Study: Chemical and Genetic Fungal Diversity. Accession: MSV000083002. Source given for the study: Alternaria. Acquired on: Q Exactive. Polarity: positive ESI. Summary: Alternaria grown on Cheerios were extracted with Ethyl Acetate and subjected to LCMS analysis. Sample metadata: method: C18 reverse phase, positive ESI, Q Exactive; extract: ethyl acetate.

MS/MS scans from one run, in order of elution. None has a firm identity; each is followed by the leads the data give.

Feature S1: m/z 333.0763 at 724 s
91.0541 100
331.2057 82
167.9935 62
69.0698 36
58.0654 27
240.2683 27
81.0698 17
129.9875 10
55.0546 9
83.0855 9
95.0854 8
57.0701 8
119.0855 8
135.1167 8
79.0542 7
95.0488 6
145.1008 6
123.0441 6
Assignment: Ion formula probably C20H13O5+. This spectrum alone may not be enough to confirm it.

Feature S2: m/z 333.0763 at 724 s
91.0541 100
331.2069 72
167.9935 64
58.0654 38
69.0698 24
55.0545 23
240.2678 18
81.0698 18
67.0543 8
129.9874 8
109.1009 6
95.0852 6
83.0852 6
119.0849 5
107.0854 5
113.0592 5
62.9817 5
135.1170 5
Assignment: Ion formula probably C20H13O5+. This spectrum alone may not be enough to confirm it.

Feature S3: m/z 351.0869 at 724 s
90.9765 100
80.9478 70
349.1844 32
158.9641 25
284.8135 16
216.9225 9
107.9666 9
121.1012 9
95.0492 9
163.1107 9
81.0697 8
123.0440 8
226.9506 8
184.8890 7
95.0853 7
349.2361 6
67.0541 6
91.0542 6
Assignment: Small ions: 121.1012 C9H13+, 95.0853 C7H11+, 95.0492 C6H7O+, 91.0542 C7H7+, 81.0697 C6H9+, 67.0541 C5H7+.

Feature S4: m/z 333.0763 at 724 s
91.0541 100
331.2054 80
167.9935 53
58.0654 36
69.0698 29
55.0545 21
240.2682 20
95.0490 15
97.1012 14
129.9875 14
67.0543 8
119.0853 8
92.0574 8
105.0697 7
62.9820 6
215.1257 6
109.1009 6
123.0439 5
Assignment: Small ions: 119.0853 C9H11+, 109.1009 C8H13+, 105.0697 C8H9+, 97.1012 C7H13+, 91.0541 C7H7+, 69.0698 C5H9+, 67.0543 C5H7+, 58.0654 C3H8N+, 55.0545 C4H7+.

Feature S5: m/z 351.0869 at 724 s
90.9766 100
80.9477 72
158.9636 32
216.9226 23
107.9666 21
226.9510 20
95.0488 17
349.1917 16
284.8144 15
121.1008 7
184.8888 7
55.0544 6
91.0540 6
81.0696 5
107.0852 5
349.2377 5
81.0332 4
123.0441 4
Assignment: Small ions: 121.1008 C9H13+, 91.0540 C7H7+, 81.0696 C6H9+, 55.0544 C4H7+.

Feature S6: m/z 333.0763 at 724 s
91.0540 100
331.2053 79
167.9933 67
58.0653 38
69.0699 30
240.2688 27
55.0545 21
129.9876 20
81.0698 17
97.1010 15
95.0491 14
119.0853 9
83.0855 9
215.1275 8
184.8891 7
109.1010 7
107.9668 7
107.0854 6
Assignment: Ion formula probably C20H13O5+. This spectrum alone may not be enough to confirm it.

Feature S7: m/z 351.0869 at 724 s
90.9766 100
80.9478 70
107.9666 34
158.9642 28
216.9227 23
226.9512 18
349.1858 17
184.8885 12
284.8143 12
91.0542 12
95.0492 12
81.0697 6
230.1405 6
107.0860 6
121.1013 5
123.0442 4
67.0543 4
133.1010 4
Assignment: Small ions: 121.1013 C9H13+, 107.0860 C8H11+, 95.0492 C6H7O+, 91.0542 C7H7+, 81.0697 C6H9+.

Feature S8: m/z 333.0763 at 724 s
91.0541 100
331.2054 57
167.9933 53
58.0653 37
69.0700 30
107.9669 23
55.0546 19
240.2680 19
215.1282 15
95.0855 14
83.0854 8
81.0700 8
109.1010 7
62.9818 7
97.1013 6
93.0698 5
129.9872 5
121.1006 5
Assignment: Ion formula probably C20H13O5+. This spectrum alone may not be enough to confirm it.
